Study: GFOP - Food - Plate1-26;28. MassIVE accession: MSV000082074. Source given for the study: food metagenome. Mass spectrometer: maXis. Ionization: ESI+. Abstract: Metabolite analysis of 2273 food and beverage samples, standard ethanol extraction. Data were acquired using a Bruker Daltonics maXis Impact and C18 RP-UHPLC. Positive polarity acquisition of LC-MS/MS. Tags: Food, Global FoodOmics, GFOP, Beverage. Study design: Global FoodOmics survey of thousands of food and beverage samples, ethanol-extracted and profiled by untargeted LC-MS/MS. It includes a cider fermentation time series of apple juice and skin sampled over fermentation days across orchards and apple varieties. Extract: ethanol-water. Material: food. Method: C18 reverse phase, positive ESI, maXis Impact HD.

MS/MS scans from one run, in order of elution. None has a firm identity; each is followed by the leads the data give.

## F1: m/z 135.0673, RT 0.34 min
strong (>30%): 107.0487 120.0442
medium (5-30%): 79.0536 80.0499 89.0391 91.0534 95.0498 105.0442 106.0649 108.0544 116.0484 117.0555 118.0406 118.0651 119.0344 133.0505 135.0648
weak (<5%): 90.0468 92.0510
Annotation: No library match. No confident formula. Neutral losses: H2O to 117.0555. By mass alone: 133.0505 C6H5N4+, 118.0651 C8H8N+, 107.0487 C7H7O+, 106.0649 C7H8N+, 105.0442 C6H5N2+, 89.0391 C7H5+, 80.0499 C5H6N+, 79.0536 C6H7+.

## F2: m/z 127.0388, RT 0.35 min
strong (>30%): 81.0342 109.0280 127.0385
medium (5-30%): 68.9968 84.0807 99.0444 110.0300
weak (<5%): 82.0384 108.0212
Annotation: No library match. No confident formula. Neutral losses: H2O to 109.0280, CO to 99.0444, CH2O2 to 81.0342. By mass alone: 109.0280 C6H5O2+, 99.0444 C5H7O2+.

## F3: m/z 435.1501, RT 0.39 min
strong (>30%): 127.0386 [C6H7O3+] 150.0912
medium (5-30%): 85.0284 [C4H5O2+] 128.0399 129.0543 [C6H9O3+] 136.0743 139.0383 [C7H7O3+] 147.0647 [C6H11O4+] 151.0390 [C8H7O3+] 165.0539 [C9H9O3+] 169.0495 [C8H9O4+] 182.0811 193.0496 [C10H9O4+] 245.0801 276.1231
weak (<5%): 71.0496 109.0292 123.0436 135.0666 145.0507 151.0948 161.0585 163.0429 168.1035 219.0635 235.0578 253.0718
Annotation: C18H27O12+; most likely C18H26O12 as [M+H]+. No structure assigned. Likely class: Organooxygen compounds. (p = 0.84).
Chance of each structure for C18H26O12 [M+H]+: CC1OC(OCC2OC(Oc3cc(O)cc(O)c3)C(O)C(O)C2O)C(O)C(O)C1O (in silico), p=17% | not listed, p=83%

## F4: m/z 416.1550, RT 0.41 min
strong (>30%): 139.0385 [C7H7O3+] 150.0906 [C9H12NO+] 254.1023 [C12H16NO5+]
medium (5-30%): 116.0693 140.0426 150.0538 [C8H8NO2+] 153.0539 [C8H9O3+] 163.0377 208.0970 [C11H14NO3+] 223.0576 255.1054
weak (<5%): 85.0277 127.0400 145.0489 148.0607 152.0671 154.0587 160.0718 164.0483 168.1041 179.0680 205.0501 233.0648 [C9H13O7+] 416.1523 [C18H26NO10+ (precursor)]
Annotation: Tentative composition C18H26NO10+. (p = 0.68)

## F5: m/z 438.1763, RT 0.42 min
strong (>30%): 127.0391 [C6H7O3+] 150.0912 [C9H12NO+] 245.0812 [C14H13O4+]
medium (5-30%): 85.0286 [C4H5O2+] 128.0414 151.0386 [C8H7O3+] 151.0949 160.0749 [C10H10NO+] 246.0840 276.1241
weak (<5%): 97.0282 123.0427 129.0524 135.0670 139.0382 145.0510 152.0403 169.0508 181.0527 193.0508 438.1795 [C21H28NO9+ (precursor)]
Annotation: Tentative composition C21H28NO9+. (p = 0.87)

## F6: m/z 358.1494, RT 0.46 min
strong (>30%): 179.0702 [C10H11O3+] 196.0968 [C10H14NO3+]
medium (5-30%): 85.0300 127.0389 [C6H7O3+] 139.0371 145.0493 [C6H9O4+] 151.0393 [C8H7O3+] 151.0751 [C9H11O2+] 160.0757 [C10H10NO+] 161.0608 178.0844 180.0732 197.1017 358.1483 [C16H24NO8+ (precursor)]
weak (<5%): 97.0296 99.0442 123.0443 [C7H7O2+] 137.0582 150.0892 153.0537 177.1025
Annotation: Tentative composition C16H24NO8+. (p = 0.77)

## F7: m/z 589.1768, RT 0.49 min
strong (>30%): 127.0390 [C6H7O3+] 139.0384 [C7H7O3+] 265.0704 [C13H13O6+]
medium (5-30%): 140.0416 181.0479 205.0481 235.0614 247.0589 [C13H11O5+] 266.0755 283.0819 [C13H15O7+] 289.1260 301.0924 [C13H17O8+]
weak (<5%): 128.0410 151.0360 163.0368 217.0496 243.0814 307.0813 321.0578 325.0922 409.0997 427.1236
Annotation: Tentative composition C25H33O16+. (p = 0.57)

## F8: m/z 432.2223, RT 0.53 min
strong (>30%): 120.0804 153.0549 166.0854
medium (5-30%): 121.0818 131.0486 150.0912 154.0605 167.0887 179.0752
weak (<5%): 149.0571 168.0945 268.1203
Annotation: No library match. No confident formula. By mass alone: 153.0549 C8H9O3+, 150.0912 C9H12NO+, 120.0804 C8H10N+.

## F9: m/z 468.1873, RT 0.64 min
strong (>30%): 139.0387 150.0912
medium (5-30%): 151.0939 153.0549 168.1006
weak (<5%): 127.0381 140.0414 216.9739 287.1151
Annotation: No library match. No confident formula. By mass alone: 153.0549 C8H9O3+, 150.0912 C9H12NO+, 139.0387 C7H7O3+.

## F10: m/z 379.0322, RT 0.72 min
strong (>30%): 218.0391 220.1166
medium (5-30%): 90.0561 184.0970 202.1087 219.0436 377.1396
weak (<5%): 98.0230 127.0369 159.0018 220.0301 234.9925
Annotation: Likely inorganic or metal-containing ion. This scan alone may not settle the call. (p = 0.78)

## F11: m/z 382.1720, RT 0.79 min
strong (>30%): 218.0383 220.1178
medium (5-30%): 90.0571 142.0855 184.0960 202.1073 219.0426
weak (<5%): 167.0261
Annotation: The ion is C15H28NO10+. Some main peaks are unassigned, so the spectrum may be mixed.

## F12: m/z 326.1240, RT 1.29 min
strong (>30%): 236.0920 [C12H14NO4+]
medium (5-30%): 107.0481 [C7H7O+] 121.0299 142.0497 [C6H8NO3+] 145.0606 150.0902 154.0507 162.0536 190.0864 [C11H12NO2+] 218.0796 237.0961 248.0980 290.1021 [C15H16NO5+]
weak (<5%): 121.0598 124.0430 131.0487 [C9H7O+] 149.0620 173.0607 272.0934 308.1162
Annotation: Tentative composition C15H20NO7+. This ion alone may not settle the call. (p = 0.57)

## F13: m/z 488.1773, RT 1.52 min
strong (>30%): 236.0910 [C12H14NO4+] 290.1029 [C15H16NO5+]
medium (5-30%): 190.0876 237.0946 272.0914 291.1019 [C19H15O3+] 308.1109 309.1193
weak (<5%): 114.0539 149.0598 149.0867 170.0849 176.0731 177.0552 215.0691 262.1104 292.1025
Annotation: C21H30NO12+; most likely C21H29NO12 as [M+H]+. No structure assigned. (p = 0.86)

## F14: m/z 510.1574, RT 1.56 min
strong (>30%): 450.1364 [C19H25NNaO10+] 510.1579 [C21H29NNaO12+ (precursor)]
medium (5-30%): 288.0844 [C13H15NNaO5+] 303.0715 [C12H15O9+] 348.1104 451.1390 492.1563
weak (<5%): 177.0564 452.1528
Annotation: C21H29NNaO12+; most likely C21H29NO12 as [M+Na]+. No structure assigned. This ion alone may not settle the call. (p = 0.80)

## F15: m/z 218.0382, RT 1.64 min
strong (>30%): 191.0270 [C9H7N2OS+] 218.0377 [C10H8N3OS+ (precursor)]
medium (5-30%): 147.0552 [C8H7N2O+] 192.0307
weak (<5%): 108.0459 144.0814
Annotation: [M+H]+ of C10H7N3OS, probably 5-Hydroxythiabendazole, Oc1ccc2nc(-c3cscn3)[nH]c2c1. Likely class: Benzimidazoles. (p = 0.81).
Chance of each structure for C10H7N3OS [M+H]+: 5-Hydroxythiabendazole, Oc1ccc2nc(-c3cscn3)[nH]c2c1, p=81% | 2-(1,3-thiazol-4-yl)-1H-benzimidazol-4-ol, Oc1cccc2[nH]c(-c3cscn3)nc12, p=5% | not listed, p=14%

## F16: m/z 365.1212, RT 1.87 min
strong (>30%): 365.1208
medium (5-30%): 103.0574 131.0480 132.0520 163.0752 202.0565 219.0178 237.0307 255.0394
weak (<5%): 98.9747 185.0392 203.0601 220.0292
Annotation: The ion is C16H22NaO8+. This ion alone may not settle the call.

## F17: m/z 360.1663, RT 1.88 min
strong (>30%): 131.0489 [C9H7O+]
medium (5-30%): 103.0541 [C8H7+] 132.0522 163.0752 [C10H11O2+] 219.0171 237.0311
weak (<5%): 85.0302 98.9729 127.0377 128.9837 164.0786 201.0066 255.0360
Annotation: Likely coniferin, COc1cc(C=CCO)ccc1OC1OC(CO)C(O)C(O)C1O or a close isomer (C16H22O8, [M+NH4]+). (p = 0.76).
Chance of each structure for C16H22O8 [M+NH4]+: coniferin, COc1cc(C=CCO)ccc1OC1OC(CO)C(O)C(O)C1O, p=38% | COc1cc(C=CCOC2OC(CO)C(O)C(O)C2O)ccc1O, p=8% | not listed, p=54%

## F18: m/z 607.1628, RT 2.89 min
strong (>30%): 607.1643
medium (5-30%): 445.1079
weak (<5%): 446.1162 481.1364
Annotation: The ion is C26H32NaO15+. This ion alone may not settle the call.

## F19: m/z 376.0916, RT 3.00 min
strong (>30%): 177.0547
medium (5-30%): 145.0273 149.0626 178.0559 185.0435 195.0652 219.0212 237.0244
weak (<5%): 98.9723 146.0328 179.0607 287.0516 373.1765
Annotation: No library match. No confident formula.
